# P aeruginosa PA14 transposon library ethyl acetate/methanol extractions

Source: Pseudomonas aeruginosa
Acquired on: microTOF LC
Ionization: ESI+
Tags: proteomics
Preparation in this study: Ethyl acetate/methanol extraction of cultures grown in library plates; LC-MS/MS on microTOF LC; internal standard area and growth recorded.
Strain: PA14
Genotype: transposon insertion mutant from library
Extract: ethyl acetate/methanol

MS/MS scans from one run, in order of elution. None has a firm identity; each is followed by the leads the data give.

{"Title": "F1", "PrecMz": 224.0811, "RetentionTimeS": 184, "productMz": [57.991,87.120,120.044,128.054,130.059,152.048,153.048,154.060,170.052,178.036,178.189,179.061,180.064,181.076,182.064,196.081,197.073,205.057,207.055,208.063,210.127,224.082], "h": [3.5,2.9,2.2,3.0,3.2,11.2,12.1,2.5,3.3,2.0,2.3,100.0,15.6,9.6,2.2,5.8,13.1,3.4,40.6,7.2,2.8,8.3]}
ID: Likely phenazine-1-carboxamide, NC(=O)c1cccc2nc3ccccc3nc12 (C13H9N3O, [M+H]+). Likely class: Diazanaphthalenes. A better scan would help confirm this.
Fragment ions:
  152.048 = C11H6N+ (C2H4N2O lost)
  179.061 = C12H7N2+ (CH3NO lost)
  181.076 = C12H9N2+ (HNCO lost)
  197.073 = C12H9N2O+ (HCN lost)
  207.055 = C13H7N2O+ (NH3 lost)
  224.082 = C13H10N3O+ (precursor)
Candidates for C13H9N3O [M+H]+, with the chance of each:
  80% phenazine-1-carboxamide, NC(=O)c1cccc2nc3ccccc3nc12
  20% other

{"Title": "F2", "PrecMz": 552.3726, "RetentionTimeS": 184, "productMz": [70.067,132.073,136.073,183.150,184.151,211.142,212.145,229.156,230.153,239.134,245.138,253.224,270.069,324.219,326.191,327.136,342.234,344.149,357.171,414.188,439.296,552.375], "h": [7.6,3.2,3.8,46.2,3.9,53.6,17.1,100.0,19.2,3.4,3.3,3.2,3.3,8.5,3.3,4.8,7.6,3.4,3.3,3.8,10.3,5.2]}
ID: Best ion formula, uncertain: C28H50N5O6+. A better scan would help confirm this.
Fragment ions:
  183.150 = C10H19N2O+
  229.156 = C11H21N2O3+
  230.153 = C15H20NO+
  324.219 = C18H30NO4+
  342.234 = C12H32N5O6+
  552.375 = C28H50N5O6+ (precursor)

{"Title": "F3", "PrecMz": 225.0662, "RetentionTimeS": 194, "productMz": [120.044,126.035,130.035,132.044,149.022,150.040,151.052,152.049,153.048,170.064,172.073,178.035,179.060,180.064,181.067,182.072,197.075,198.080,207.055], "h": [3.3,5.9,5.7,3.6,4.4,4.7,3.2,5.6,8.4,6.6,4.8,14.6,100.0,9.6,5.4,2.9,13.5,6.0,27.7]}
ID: Likely phenazine-1-carboxylic acid, O=C(O)c1cccc2nc3ccccc3nc12 (C13H8N2O2, [M+H]+). A better scan would help confirm this.
Fragment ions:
  152.049 = C11H6N+ (C2H3NO2 lost)
  179.060 = C12H7N2+ (CH2O2 lost)
  207.055 = C13H7N2O+ (H2O lost)
Candidates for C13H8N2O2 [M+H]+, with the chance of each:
  72% phenazine-1-carboxylic acid, O=C(O)c1cccc2nc3ccccc3nc12
  28% other
